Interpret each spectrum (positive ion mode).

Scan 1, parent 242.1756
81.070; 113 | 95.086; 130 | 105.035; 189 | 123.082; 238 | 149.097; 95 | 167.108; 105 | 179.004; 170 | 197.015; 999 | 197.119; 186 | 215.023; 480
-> Best ion formula, uncertain: C13H24NO3+. Much of the strong signal is not assigned to this ion. Elutes at 150 s.

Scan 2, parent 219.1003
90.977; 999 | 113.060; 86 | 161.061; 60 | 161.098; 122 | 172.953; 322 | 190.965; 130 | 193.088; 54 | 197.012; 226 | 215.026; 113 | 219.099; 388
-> The ion is C13H15O3+. A better scan would help confirm this. Much of the strong signal is not assigned to this ion. Elutes at 151 s.

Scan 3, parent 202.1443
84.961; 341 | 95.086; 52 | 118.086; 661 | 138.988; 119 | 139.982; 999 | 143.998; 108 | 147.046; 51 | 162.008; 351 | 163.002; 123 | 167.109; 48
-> C10H20NO3+; most likely C10H19NO3 as [M+H]+. No structure assigned. Much of the strong signal is not assigned to this ion. Elutes at 153 s.

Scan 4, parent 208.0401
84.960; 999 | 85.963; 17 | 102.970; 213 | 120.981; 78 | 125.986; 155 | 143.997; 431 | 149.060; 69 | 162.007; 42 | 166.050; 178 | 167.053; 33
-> Reads as calcium adduct ion (CaC7H10N3O2+). A better scan would help confirm this. Elutes at 153 s.

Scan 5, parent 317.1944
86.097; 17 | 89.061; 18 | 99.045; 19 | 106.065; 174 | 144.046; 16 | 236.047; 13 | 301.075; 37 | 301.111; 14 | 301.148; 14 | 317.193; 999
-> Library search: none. No confident formula. Low-mass fragments fit 106.065 C7H8N+, 99.045 C5H7O2+, 89.061 C4H9O2+, 86.097 C5H12N+. Elutes at 153 s.

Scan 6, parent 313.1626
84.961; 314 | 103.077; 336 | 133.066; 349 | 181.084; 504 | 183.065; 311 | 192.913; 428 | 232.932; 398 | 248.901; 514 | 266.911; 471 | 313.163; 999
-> Best ion formula, uncertain: C14H26NaO6+. A better scan would help confirm this. Much of the strong signal is not assigned to this ion. Elutes at 153 s.

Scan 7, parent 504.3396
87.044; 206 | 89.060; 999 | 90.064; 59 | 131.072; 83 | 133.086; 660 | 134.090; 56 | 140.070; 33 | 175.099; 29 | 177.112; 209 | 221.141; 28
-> [M+NH4]+ of C22H46O11; best candidate, uncertain: CCOCCOCCOCCOCCOCCOCCOCCOCCOCCOCCO. Class: Organooxygen compounds. Elutes at 154 s.
Fragment ions: 177.112 C8H17O4+ | 133.086 C6H13O3+ | 89.060 C4H9O2+ | 87.044 C4H7O2+
Ranked candidates for C22H46O11 [M+NH4]+: CCOCCOCCOCCOCCOCCOCCOCCOCCOCCOCCO 62% | OCCOCCOCCOCCOCCCCOCCOCCOCCOCCOCCO 3% | something else 35%

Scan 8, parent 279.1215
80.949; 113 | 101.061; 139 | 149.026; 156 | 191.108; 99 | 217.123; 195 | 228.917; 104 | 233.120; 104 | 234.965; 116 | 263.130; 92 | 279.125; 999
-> The ion is C15H19O5+. A better scan would help confirm this. Elutes at 154 s.

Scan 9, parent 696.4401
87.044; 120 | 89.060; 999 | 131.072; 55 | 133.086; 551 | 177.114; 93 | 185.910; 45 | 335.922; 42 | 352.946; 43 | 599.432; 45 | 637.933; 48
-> Likely HO-PEG15-OH, OCCOCCOCCOCCOCCOCCOCCOCCOCCOCCOCCOCCOCCOCCOCCO (C30H62O16, [M+NH4]+). Class: Organooxygen compounds. Elutes at 155 s.
Fragment ions: 133.086 C6H13O3+ | 131.072 C6H11O3+ | 89.060 C4H9O2+ | 87.044 C4H7O2+
Ranked candidates for C30H62O16 [M+NH4]+: HO-PEG15-OH, OCCOCCOCCOCCOCCOCCOCCOCCOCCOCCOCCOCCOCCOCCOCCO 88% | something else 12%

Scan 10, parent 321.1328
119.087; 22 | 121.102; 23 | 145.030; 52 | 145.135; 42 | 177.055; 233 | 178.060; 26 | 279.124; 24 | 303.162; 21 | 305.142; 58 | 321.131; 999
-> Best ion formula, uncertain: C17H21O6+. Elutes at 155 s.
Fragment ions: 321.131 C17H21O6+ precursor | 279.124 C15H19O5+ (C2H2O lost) | 177.055 C10H9O3+ (C7H12O3 lost) | 121.102 C9H13+ | 119.087 C9H11+

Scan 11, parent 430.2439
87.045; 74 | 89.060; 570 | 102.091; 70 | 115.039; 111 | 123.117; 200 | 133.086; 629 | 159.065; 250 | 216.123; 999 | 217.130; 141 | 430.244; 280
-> Best ion formula, uncertain: C21H36NO8+. Elutes at 156 s.
Fragment ions: 430.244 C21H36NO8+ precursor | 216.123 C10H18NO4+ | 159.065 C7H11O4+ | 133.086 C6H13O3+ | 123.117 C9H15+ | 115.039 C5H7O3+ | 102.091 C5H12NO+ | 89.060 C4H9O2+ | 87.045 C4H7O2+
Ranked candidates for C21H35NO8 [M+H]+: COC(=O)CCC(=O)OCCN1C(C)(C)CC(OC(=O)CCC(=O)OC)CC1(C)C 30% | something else 70%

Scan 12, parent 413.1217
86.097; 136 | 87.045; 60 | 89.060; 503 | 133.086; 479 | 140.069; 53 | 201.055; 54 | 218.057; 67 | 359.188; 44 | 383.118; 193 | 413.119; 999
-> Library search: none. No confident formula. Low-mass fragments fit 89.060 C4H9O2+, 87.045 C4H7O2+, 86.097 C5H12N+. Often a marker: 89.060 (polyethylene glycol unit), 86.097 (leucine or isoleucine immonium); isomers are possible. Elutes at 157 s.

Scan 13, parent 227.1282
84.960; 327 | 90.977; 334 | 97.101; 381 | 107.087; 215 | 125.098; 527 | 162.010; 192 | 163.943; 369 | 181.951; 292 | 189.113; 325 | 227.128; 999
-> The ion is C12H19O4+. A better scan would help confirm this. Elutes at 157 s.

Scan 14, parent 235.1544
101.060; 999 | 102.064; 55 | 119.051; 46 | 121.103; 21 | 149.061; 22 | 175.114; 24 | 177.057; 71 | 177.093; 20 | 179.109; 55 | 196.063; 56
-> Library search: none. Tentative formulas, best first: C11H23O5+ 0.60. Top candidate: [M+H]+ of C11H22O5. If C11H23O5+: fragments: 119.051 C8H7O+, 101.060 C5H9O2+. Elutes at 157 s.

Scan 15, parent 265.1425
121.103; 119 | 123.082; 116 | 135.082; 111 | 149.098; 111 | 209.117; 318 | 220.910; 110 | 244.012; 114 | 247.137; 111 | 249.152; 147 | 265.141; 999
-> Best ion formula, uncertain: C15H21O4+. A better scan would help confirm this. Elutes at 157 s.

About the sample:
Sample origin: Zea mays
Mass spectrometer: Q-Exactive
Preparation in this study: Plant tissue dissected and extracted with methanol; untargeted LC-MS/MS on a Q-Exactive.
Material: corn plant tissue
Treatment: untreated control
Extract: methanol
Dataset: Corn-Bacillus Interaction V
